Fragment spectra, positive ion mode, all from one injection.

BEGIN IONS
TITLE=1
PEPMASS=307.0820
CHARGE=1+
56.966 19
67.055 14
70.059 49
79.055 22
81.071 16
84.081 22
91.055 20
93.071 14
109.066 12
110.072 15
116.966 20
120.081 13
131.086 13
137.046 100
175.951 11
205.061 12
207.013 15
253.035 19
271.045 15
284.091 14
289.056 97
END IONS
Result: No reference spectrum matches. Formula: undetermined. By mass alone: 120.081 C8H10N+, 93.071 C7H9+, 91.055 C7H7+, 84.081 C5H10N+, 81.071 C6H9+, 79.055 C6H7+, 67.055 C5H7+. RT 4.0 min.

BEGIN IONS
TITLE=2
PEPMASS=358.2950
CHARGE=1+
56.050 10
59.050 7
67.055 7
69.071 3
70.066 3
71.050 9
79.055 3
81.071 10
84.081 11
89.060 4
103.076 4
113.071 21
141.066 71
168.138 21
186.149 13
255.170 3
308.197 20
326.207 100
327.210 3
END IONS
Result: Tentative composition C20H40NO4+. A better scan would help confirm this. RT 4.0 min.

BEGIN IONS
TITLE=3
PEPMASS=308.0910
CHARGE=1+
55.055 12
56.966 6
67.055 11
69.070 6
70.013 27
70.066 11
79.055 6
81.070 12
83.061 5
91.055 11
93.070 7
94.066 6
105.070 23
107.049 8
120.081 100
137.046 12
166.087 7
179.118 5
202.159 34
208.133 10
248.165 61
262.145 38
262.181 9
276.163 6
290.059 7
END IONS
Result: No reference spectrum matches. Formula: undetermined. By mass alone: 120.081 C8H10N+, 105.070 C8H9+, 94.066 C6H8N+, 93.070 C7H9+, 91.055 C7H7+, 83.061 C4H7N2+, 81.070 C6H9+, 79.055 C6H7+, 70.066 C4H8N+, 69.070 C5H9+, 67.055 C5H7+, 55.055 C4H7+. RT 4.0 min.

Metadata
Organism or sample type: Papio
Acquired on: Q Exactive
Preparation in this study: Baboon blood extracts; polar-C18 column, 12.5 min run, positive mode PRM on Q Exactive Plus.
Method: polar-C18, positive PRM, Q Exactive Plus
Material: blood
Data set: Massive UTEP BB Pos PRM 04192019
